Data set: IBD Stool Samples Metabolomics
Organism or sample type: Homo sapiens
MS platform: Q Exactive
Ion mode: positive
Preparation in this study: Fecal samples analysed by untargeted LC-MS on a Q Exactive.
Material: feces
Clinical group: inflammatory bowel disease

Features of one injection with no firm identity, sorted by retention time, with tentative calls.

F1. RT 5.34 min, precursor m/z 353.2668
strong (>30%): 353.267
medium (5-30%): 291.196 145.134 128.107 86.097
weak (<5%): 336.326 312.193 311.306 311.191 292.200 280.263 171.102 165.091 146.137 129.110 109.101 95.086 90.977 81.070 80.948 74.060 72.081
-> Fragments with one fitting formula: 145.134 C7H17N2O+, 128.107 C7H14NO+, 109.101 C8H13+, 86.097 C5H12N+, 81.070 C6H9+, 74.060 C3H8NO+, 72.081 C4H10N+. Formula: undetermined. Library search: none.

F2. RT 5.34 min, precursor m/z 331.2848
strong (>30%): 263.237 [C18H31O+] 245.227 [C18H29+] 149.133 [C11H17+] 123.117 [C9H15+] 121.102 [C9H13+] 111.117 [C8H15+] 109.101 [C8H13+] 97.101 [C7H13+] 95.086 [C7H11+] 83.086 [C6H11+] 81.070 [C6H9+] 69.070 [C5H9+] 67.055 [C5H7+] 57.070 [C4H9+]
medium (5-30%): 175.149 [C13H19+] 163.148 [C12H19+] 161.133 [C12H17+] 135.117 [C10H15+] 133.102 [C10H13+] 119.086 [C9H11+] 107.086 [C8H11+] 55.055 [C4H7+]
-> Tentatively methyl 10,18-dihydroxyoctadecanoate, COC(=O)CCCCCCCCC(O)CCCCCCCCO or a related isomer (C19H38O4, [M+H]+). Likely class: Fatty Acyls.
Possible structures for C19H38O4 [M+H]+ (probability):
methyl 9,18-dihydroxyoctadecanoate, COC(=O)CCCCCCCC(O)CCCCCCCCCO, p=18%
methyl 10,18-dihydroxyoctadecanoate, COC(=O)CCCCCCCCC(O)CCCCCCCCO, p=16%
methyl 9,10-dihydroxyoctadecanoate, CCCCCCCCC(O)C(O)CCCCCCCC(=O)OC, p=4%
something else, p=62%

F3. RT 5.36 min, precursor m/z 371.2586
strong (>30%): 371.258 [C24H35O3+ precursor] 235.169 [C15H23O2+]
medium (5-30%): 353.248 [C24H33O2+] 335.237 [C24H31O+] 236.173 217.159 [C15H21O+] 199.149 [C15H19+] 175.149 [C13H19+] 175.112 [C12H15O+] 161.096 [C11H13O+] 149.096 [C10H13O+] 135.117 [C10H15+] 121.102 [C9H13+] 107.086 [C8H11+] 97.065 [C6H9O+] 95.086 [C7H11+] 93.070 [C7H9+] 90.977 81.070 [C6H9+]
weak (<5%): 147.081 [C10H11O+] 119.086 [C9H11+] 100.076
-> [M+H]+ of C24H34O3, probably 3-oxochola-4,6-dien-24-oate, CC(CCC(=O)O)C1CCC2C3C=CC4=CC(=O)CCC4(C)C3CCC12C. Likely class: Steroids and steroid derivatives.
Possible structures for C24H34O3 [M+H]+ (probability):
3-oxochola-4,6-dien-24-oate, CC(CCC(=O)O)C1CCC2C3C=CC4=CC(=O)CCC4(C)C3CCC12C, p=85%
C=CCC1CC2=CC(=O)CCC2(C)C2CCC3(C)C(CC(=O)O)CCC3C12, p=3%
something else, p=12%

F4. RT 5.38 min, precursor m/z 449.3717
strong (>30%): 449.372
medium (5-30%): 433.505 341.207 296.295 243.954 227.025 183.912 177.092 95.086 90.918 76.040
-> Ion formula C25H50N2NaO3+; adduct and structure open. This ion alone may not settle the call.

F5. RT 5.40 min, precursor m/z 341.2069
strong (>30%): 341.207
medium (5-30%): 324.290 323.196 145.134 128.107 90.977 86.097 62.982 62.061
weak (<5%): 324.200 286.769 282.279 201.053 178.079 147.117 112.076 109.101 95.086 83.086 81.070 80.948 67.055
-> Mass differences fit H2O to 323.196. Fragments with one fitting formula: 147.117 C11H15+, 145.134 C7H17N2O+, 128.107 C7H14NO+, 112.076 C6H10NO+, 109.101 C8H13+, 95.086 C7H11+, 86.097 C5H12N+, 83.086 C6H11+, 81.070 C6H9+, 67.055 C5H7+, 62.061 C2H8NO+. Formula: undetermined. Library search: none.

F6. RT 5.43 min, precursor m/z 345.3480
strong (>30%): 282.279 [C18H36NO+]
medium (5-30%): 283.283 265.253 247.242 135.117 [C10H15+] 97.101 [C7H13+] 95.086 [C7H11+] 90.977 83.086 [C6H11+] 81.070 [C6H9+] 80.948 69.070 [C5H9+]
weak (<5%): 266.256 149.133 121.101 [C9H13+] 114.092 111.117 [C8H15+] 109.101 [C8H13+] 107.086 97.065 71.086 57.070
-> Ion formula probably C20H45N2O2+. This ion alone may not settle the call.

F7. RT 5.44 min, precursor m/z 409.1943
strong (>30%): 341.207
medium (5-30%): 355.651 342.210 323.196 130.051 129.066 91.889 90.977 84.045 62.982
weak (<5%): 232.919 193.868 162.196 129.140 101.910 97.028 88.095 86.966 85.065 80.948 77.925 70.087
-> Fragments with one fitting formula: 130.051 C5H8NO3+, 129.066 C5H9N2O2+, 84.045 C4H6NO+. Formula: undetermined. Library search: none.

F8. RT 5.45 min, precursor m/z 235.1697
strong (>30%): 235.170 [C15H23O2+ precursor]
medium (5-30%): 179.107 [C11H15O2+ (piece *c1cc(C=O)cc(C(C)(C)C)c1O)] 172.978 170.958 98.919 95.086 [C7H11+] 57.070 [C4H9+ (piece *C(C)(C)C)]
weak (<5%): 90.977
-> [M+H]+ of C15H22O2, probably 3,5-Ditert-butyl-4-hydroxybenzaldehyde, CC(C)(C)c1cc(C=O)cc(C(C)(C)C)c1O.
Possible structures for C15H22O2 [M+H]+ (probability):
3,5-Ditert-butyl-4-hydroxybenzaldehyde, CC(C)(C)c1cc(C=O)cc(C(C)(C)C)c1O, p=84%
3,5-Di-tert-butylsalicylaldehyde, CC(C)(C)c1cc(C=O)c(O)c(C(C)(C)C)c1, p=8%
something else, p=8%

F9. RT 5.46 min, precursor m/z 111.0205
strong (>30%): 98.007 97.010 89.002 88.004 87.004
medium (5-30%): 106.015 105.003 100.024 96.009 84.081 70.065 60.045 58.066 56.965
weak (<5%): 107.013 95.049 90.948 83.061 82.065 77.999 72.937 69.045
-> Formula: undetermined. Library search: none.

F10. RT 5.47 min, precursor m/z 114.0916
strong (>30%): 114.092 [C6H12NO+ precursor] 72.081 [C4H10N+] 71.029 70.065 [C4H8N+]
medium (5-30%): 98.097 96.081 [C6H10N+] 86.084 80.035 79.054 [C6H7+] 74.097 72.028 58.066 [C3H8N+] 55.055 [C4H7+]
weak (<5%): 97.084 97.065 86.060 85.076 73.076 72.937 69.070 62.024 56.050
-> C6H12NO+; most likely C6H11NO as [M+H]+. No structure assigned.
Possible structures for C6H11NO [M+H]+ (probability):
3-iminohexan-2-one, CCCC(=N)C(C)=O, p=8%
2-Acetylpyrrolidine, CC(=O)C1CCCN1, p=5%
5-iminohexan-2-one, CC(=N)CCC(C)=O, p=3%
something else, p=84%

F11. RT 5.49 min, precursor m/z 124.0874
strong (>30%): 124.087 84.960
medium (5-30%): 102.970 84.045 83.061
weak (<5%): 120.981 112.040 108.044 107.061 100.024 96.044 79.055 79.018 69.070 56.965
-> Ion formula probably C6H10N3+. This spectrum alone may not be enough to confirm it.

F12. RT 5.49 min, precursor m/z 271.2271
strong (>30%): 113.096 [C7H13O+] 95.086 [C7H11+] 90.977 85.101 [C6H13+] 62.061
medium (5-30%): 271.227 [C16H31O3+ precursor] 255.233 254.249 225.222 [C15H29O+] 217.196 [C16H25+] 135.117 [C10H15+] 109.102 [C8H13+] 107.086 [C8H11+] 97.101 [C7H13+] 90.055 83.086 [C6H11+] 81.070 [C6H9+] 71.086 [C5H11+] 69.070 [C5H9+] 67.055 [C5H7+] 57.070 [C4H9+] 55.055 [C4H7+]
-> C16H31O3+; most likely C16H30O3 as [M+H]+. No structure assigned.
Possible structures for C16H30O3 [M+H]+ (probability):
10-keto palmitic acid, CCCCCCC(=O)CCCCCCCCC(=O)O, p=30%
something else, p=70%

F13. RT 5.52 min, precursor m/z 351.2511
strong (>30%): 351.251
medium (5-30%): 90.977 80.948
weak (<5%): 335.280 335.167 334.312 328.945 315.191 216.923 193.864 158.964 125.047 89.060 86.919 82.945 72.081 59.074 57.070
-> Ion formula probably C19H36NaO4+. A better scan would help confirm this.

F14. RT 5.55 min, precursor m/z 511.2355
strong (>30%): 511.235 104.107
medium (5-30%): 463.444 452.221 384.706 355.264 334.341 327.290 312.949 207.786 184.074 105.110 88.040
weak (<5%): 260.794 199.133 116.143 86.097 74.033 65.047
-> Fragments with one fitting formula: 116.143 C7H18N+, 104.107 C5H14NO+, 88.040 C3H6NO2+, 86.097 C5H12N+. Formula: undetermined. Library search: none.

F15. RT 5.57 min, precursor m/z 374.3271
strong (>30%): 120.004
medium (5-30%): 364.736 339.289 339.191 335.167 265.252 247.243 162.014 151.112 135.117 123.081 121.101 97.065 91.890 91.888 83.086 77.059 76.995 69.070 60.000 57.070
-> Ion formula probably C21H44NO4+. A better scan would help confirm this.

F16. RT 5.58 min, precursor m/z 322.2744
strong (>30%): 62.060 [C2H8NO+]
medium (5-30%): 121.101 [C9H13+] 109.101 [C8H13+] 107.086 [C8H11+] 97.101 [C7H13+] 95.086 [C7H11+] 93.070 [C7H9+] 83.086 [C6H11+] 81.070 [C6H9+] 69.070 [C5H9+] 67.055 [C5H7+]
weak (<5%): 322.274 [C20H36NO2+ precursor] 263.237 149.133 147.117 135.117 [C10H15+] 123.117 119.086 111.117 79.054 [C6H7+] 57.070 55.055
-> Tentatively the lipid NAE 18:3 (C20H35NO2, [M+H]+).

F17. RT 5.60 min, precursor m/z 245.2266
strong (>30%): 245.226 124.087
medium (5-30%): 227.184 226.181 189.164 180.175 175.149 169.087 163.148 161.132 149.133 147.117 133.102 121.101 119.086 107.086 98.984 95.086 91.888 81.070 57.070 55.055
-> Ion formula C18H29+; adduct and structure open.

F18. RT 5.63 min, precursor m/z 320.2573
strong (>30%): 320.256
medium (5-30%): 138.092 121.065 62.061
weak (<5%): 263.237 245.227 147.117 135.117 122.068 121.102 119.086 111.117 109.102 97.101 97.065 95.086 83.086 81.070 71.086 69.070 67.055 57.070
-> Fragments with one fitting formula: 147.117 C11H15+, 138.092 C8H12NO+, 135.117 C10H15+, 121.102 C9H13+, 121.065 C8H9O+, 119.086 C9H11+, 111.117 C8H15+, 109.102 C8H13+, 97.101 C7H13+, 97.065 C6H9O+, 95.086 C7H11+, 83.086 C6H11+, 81.070 C6H9+, 71.086 C5H11+, 69.070 C5H9+, 67.055 C5H7+, 62.061 C2H8NO+, 57.070 C4H9+. Formula: undetermined. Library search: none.

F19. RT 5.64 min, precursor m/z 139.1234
strong (>30%): 139.123 [C8H15N2+ precursor]
medium (5-30%): 116.972 111.092 [C6H11N2+] 98.097 [C6H12N+] 97.076 [C5H9N2+] 74.097 [C4H12N+]
weak (<5%): 124.112 123.055 121.040 117.980 113.964 111.081 99.092 [C5H11N2+] 98.961 98.060 96.081 [C6H10N+] 91.889 81.034 72.937 72.081 [C4H10N+] 70.065 [C4H8N+] 56.965
-> Ion formula probably C8H15N2+. A better scan would help confirm this.

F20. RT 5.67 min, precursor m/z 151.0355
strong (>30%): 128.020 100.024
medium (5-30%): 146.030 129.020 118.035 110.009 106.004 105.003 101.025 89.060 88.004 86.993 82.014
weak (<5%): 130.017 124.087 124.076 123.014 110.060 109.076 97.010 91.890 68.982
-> Reads as magnesium adduct ion (MgC5H7N2O2+).

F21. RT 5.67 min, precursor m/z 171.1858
strong (>30%): 100.112 [C6H14N+]
medium (5-30%): 171.186 [C10H23N2+ precursor] 142.147 128.144 [C8H18N+] 101.116 89.071 86.097 [C5H12N+] 72.081 [C4H10N+] 72.045
weak (<5%): 150.014 148.978 130.062 126.128 113.108 111.081 109.102 107.086 95.086 88.953 83.086 [C6H11+] 60.045
-> C10H23N2+; most likely C10H22N2 as [M+H]+. No structure assigned.

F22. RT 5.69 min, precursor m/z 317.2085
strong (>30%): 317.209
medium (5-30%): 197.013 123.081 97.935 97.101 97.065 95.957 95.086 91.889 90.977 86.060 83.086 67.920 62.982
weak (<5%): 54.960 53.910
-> Ion formula C18H30NaO3+; adduct and structure open. This ion alone may not settle the call.
